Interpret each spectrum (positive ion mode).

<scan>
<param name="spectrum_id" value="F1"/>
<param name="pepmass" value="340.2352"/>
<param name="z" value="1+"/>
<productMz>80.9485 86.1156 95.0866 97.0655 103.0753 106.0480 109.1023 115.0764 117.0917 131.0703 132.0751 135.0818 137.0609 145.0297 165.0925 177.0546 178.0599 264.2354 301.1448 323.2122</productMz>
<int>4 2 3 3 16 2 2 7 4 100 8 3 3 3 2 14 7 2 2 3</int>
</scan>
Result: Likely formula C15H30O7 ([M+NH4]+, ion C15H34NO7+). Another ion of the same compound would help confirm this. Estimated probability 0.75. RT = 2.9 min.
Peak assignments: 131.0703 C6H11O3+; 117.0917 C6H13O2+; 115.0764 C6H11O2+; 103.0753 C5H11O2+

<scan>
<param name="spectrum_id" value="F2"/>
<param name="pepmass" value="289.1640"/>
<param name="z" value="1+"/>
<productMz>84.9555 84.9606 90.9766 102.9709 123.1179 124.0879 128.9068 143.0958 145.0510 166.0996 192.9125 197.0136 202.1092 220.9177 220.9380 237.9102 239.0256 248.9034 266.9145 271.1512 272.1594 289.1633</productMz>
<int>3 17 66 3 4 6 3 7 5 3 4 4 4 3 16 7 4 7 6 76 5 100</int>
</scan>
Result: Ion formula probably C12H26NaO6+. Another ion of the same compound would help confirm this. RT = 2.3 min

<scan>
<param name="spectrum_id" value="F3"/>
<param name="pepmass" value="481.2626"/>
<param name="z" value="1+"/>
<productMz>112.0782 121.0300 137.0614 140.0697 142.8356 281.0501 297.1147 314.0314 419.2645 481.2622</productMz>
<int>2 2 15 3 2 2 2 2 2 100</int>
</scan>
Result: The ion is C20H42NaO11+. Another ion of the same compound would help confirm this. RT = 2.2 min

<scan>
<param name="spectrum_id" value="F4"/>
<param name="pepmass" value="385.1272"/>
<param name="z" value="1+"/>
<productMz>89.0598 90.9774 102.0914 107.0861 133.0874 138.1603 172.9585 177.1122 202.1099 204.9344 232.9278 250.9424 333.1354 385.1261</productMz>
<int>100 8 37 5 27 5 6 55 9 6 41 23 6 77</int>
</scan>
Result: Ion formula probably C19H22NaO7+. Estimated probability 0.51. RT = 2.6 min.
Peak assignments: 385.1261 C19H22NaO7+ (precursor); 333.1354 C18H21O6+ loss of CHNaO; 177.1122 C8H17O4+; 107.0861 C8H11+; 89.0598 C4H9O2+

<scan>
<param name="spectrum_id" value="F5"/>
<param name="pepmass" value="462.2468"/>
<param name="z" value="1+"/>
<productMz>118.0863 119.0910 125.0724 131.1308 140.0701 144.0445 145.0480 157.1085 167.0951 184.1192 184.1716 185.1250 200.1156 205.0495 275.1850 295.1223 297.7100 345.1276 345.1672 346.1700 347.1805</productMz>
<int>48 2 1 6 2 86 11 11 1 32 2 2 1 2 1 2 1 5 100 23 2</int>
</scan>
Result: Ion formula probably C20H36N3O9+. A better scan would help confirm this. Estimated probability 0.57. RT = 2.1 min.
Peak assignments: 345.1672 C15H25N2O7+ loss of C5H11NO2; 345.1276 C14H21N2O8+ loss of C6H15NO; 144.0445 C9H6NO+; 118.0863 C5H12NO2+

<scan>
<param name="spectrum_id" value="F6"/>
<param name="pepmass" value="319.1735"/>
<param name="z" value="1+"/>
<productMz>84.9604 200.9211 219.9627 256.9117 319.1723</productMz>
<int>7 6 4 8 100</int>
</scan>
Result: The ion is C13H28NaO7+. Another ion of the same compound would help confirm this. RT = 1.9 min

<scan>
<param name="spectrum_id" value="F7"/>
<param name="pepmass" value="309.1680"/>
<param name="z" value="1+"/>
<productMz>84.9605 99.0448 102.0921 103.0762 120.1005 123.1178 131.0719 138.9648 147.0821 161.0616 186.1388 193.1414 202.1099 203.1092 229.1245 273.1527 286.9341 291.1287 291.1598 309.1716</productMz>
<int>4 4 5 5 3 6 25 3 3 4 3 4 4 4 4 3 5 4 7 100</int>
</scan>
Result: By mass alone: 123.1178 C9H15+, 103.0762 C5H11O2+, 102.0921 C5H12NO+, 99.0448 C5H7O2+. RT = 2.5 min

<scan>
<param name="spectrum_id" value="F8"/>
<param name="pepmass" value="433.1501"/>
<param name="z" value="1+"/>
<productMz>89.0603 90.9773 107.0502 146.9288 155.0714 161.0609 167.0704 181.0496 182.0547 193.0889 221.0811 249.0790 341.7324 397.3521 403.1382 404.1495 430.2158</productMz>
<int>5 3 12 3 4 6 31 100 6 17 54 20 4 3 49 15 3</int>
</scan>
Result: Likely formula C22H24O9 ([M+H]+, ion C22H25O9+). Estimated probability 0.85. RT = 2.3 min.
Peak assignments: 404.1495 C21H24O8+•; 403.1382 C21H23O8+ loss of CH2O; 221.0811 C12H13O4+; 181.0496 C9H9O4+; 167.0704 C9H11O3+; 161.0609 C10H9O2+; 107.0502 C7H7O+; 89.0603 C4H9O2+
Structure candidates for C22H24O9 [M+H]+, most likely first: C=C(C(=O)c1cc(OC)c(O)c(OC)c1)C(CO)C(=O)c1cc(OC)c(O)c(OC)c1 0.18; COc1cc(C2OC(=O)C3C(c4cc(OC)c(O)c(OC)c4)OCC23)cc(OC)c1O (in silico) 0.09; none of these 0.73

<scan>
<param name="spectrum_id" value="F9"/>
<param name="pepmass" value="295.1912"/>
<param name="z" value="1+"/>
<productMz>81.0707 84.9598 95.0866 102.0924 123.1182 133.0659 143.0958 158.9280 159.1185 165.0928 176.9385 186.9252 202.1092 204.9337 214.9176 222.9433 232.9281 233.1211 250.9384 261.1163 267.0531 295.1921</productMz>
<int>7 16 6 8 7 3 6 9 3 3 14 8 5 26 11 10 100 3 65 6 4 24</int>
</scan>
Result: By mass alone: 102.0924 C5H12NO+, 95.0866 C7H11+, 81.0707 C6H9+. RT = 2.8 min

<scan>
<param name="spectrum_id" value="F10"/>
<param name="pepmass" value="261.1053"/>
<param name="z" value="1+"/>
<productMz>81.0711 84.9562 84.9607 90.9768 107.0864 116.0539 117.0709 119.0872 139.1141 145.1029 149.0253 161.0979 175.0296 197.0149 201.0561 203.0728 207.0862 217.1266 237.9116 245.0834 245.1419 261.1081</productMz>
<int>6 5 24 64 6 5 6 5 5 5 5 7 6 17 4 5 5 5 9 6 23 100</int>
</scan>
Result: By mass alone: 117.0709 C9H9+, 107.0864 C8H11+. RT = 2.8 min

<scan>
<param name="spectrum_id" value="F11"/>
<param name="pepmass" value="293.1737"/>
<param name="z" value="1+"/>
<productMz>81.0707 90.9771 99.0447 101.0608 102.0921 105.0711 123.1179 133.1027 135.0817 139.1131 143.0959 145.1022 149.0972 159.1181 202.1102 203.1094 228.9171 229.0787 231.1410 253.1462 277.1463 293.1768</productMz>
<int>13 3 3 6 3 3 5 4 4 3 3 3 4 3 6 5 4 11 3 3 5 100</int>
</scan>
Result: Ion formula probably C17H25O4+. A better scan would help confirm this. RT = 3.0 min

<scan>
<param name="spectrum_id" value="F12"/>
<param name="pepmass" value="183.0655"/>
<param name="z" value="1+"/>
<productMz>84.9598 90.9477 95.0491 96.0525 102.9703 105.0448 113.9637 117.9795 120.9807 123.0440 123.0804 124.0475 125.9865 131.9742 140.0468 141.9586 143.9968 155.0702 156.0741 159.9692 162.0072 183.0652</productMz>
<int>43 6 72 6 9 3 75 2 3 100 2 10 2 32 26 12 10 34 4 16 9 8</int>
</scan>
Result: [M+H]+ of C9H10O4; a weak lead is Syringaldehyde, COc1cc(C=O)cc(OC)c1O or something close to it. Likely class: Phenols. A better scan would help confirm this. Estimated probability 0.51. RT = 2.3 min.
Peak assignments: 183.0652 C9H11O4+ (precursor); 155.0702 C8H11O3+ loss of CO; 140.0468 C7H8O3+•; 123.0440 C7H7O2+ loss of C2H4O2; 95.0491 C6H7O+ loss of C3H4O3
Structure candidates for C9H10O4 [M+H]+, most likely first: Syringaldehyde, COc1cc(C=O)cc(OC)c1O 0.17; none of these 0.83

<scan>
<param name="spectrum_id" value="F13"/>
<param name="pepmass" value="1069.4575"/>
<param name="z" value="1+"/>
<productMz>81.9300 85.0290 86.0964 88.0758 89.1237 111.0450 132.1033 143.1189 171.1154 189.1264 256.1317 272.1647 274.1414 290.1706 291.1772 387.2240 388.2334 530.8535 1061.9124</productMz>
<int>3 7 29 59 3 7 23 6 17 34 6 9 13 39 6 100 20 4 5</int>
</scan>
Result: By mass alone: 143.1189 C7H15N2O+, 111.0450 C6H7O2+, 88.0758 C4H10NO+, 86.0964 C5H12N+, 85.0290 C4H5O2+. RT = 2.0 min

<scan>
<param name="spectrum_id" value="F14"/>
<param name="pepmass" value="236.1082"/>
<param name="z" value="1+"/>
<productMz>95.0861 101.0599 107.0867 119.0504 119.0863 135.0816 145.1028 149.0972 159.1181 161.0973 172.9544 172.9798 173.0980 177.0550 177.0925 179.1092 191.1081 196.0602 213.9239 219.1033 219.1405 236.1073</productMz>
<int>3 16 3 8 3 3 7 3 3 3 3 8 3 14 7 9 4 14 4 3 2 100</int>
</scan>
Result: By mass alone: 95.0861 C7H11+. RT = 2.6 min

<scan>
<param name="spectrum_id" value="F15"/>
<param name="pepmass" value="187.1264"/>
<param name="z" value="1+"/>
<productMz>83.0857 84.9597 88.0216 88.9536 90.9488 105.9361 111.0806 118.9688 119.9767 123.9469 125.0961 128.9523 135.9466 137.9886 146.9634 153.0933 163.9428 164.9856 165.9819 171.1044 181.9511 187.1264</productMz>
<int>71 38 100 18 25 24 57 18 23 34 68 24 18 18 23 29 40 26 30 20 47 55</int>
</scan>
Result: Ion formula probably C9H19N2S+. This spectrum alone may not be enough to confirm it. Much of the strong signal is not assigned to this ion. RT = 2.1 min

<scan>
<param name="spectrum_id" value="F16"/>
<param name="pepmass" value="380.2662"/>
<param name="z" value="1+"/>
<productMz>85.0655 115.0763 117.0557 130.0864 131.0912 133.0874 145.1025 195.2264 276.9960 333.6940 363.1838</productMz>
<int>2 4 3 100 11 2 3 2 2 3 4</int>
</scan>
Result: Tentative formulas, best first: C18H38NO7+ (54% of fragment height). RT = 3.0 min

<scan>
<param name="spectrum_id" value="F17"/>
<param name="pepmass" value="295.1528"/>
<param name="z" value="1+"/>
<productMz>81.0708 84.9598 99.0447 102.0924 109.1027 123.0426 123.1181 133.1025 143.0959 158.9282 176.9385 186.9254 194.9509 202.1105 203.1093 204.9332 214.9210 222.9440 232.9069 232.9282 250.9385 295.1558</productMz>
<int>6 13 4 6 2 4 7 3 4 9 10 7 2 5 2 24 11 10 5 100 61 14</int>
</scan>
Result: Ion formula probably C14H24NaO5+. A better scan would help confirm this. Much of the strong signal is not assigned to this ion. RT = 2.9 min

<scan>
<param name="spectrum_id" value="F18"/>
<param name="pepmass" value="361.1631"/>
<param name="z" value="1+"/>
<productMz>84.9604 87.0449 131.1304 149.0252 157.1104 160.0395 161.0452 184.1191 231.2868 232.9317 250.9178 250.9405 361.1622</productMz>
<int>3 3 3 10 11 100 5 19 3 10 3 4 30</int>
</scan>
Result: Likely NC(=NO)C(N)=NCCCCNC(=O)C(=O)c1cn(O)c2ccccc12 or a close isomer (C16H20N6O4, [M+H]+). Estimated probability 0.85. RT = 1.6 min.
Peak assignments: 361.1622 C16H21N6O4+ (precursor); 184.1191 C7H14N5O+ loss of C9H7NO3; 160.0395 C9H6NO2+
Structure candidates for C16H20N6O4 [M+H]+, most likely first: NC(=NO)C(N)=NCCCCNC(=O)C(=O)c1cn(O)c2ccccc12 0.29; none of these 0.71

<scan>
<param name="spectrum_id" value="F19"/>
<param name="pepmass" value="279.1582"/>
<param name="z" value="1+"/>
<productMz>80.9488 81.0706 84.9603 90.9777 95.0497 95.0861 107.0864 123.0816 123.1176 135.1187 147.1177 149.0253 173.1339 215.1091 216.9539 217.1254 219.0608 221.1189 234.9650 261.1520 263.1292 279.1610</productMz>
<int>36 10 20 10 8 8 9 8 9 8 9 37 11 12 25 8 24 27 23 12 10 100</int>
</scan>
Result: The ion is C16H23O4+. A better scan would help confirm this. RT = 3.0 min

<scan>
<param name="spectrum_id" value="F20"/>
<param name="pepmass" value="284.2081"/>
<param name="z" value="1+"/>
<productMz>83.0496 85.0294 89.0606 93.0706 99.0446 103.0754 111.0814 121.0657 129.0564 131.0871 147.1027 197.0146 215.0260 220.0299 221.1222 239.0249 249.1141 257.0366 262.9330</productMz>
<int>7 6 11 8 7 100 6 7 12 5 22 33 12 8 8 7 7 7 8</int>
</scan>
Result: [M+NH4]+ of C12H26O6, probably 2,5,8,11,14,17-Hexaoxaoctadecane, COCCOCCOCCOCCOCCOC. Estimated probability 0.73. RT = 2.3 min.
Peak assignments: 147.1027 C7H15O3+ loss of C5H15NO3; 121.0657 C8H9O+ loss of C4H21NO5; 111.0814 C7H11O+ loss of C5H19NO5; 103.0754 C5H11O2+ loss of C7H19NO4; 99.0446 C5H7O2+ loss of C7H23NO4; 93.0706 C7H9+ loss of C5H21NO6; 89.0606 C4H9O2+ loss of C8H21NO4; 85.0294 C4H5O2+ loss of C8H25NO4; 83.0496 C5H7O+
Structure candidates for C12H26O6 [M+NH4]+, most likely first: 2,5,8,11,14,17-Hexaoxaoctadecane, COCCOCCOCCOCCOCCOC 0.73; none of these 0.27

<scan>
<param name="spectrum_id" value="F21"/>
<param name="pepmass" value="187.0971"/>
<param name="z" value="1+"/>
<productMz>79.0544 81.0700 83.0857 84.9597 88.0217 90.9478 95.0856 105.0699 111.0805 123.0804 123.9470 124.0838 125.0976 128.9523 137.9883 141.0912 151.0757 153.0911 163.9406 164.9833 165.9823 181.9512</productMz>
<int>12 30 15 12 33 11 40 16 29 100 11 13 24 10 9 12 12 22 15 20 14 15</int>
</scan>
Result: Likely formula C9H14O4 ([M+H]+, ion C9H15O4+). Estimated probability 0.82. RT = 2.1 min.
Peak assignments: 151.0757 C9H11O2+ loss of 2 H2O; 141.0912 C8H13O2+ loss of CH2O2; 123.0804 C8H11O+ loss of CH2O2 + H2O; 111.0805 C7H11O+ loss of C2H4O3; 105.0699 C8H9+ loss of CH6O4; 95.0856 C7H11+ loss of C2H4O4; 83.0857 C6H11+ loss of C3H4O4; 81.0700 C6H9+ loss of C3H6O4; 79.0544 C6H7+ loss of C3H8O4

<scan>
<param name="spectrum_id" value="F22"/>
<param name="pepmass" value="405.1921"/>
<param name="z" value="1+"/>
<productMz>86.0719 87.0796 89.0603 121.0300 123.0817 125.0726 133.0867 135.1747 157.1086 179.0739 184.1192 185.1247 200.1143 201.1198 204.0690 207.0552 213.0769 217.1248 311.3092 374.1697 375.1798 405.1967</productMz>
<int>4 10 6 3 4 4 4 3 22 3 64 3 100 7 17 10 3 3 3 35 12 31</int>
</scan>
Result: Precursor loses CH2O to 375.1798. By mass alone: 89.0603 C4H9O2+. RT = 2.7 min

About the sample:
Source: Zea mays
Acquired on: Q-Exactive
Preparation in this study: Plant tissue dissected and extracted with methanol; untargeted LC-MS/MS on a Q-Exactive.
Run details: treatment: untreated control; material: corn plant tissue; extract: methanol
Project: Corn-Bacillus Interaction V
Accession: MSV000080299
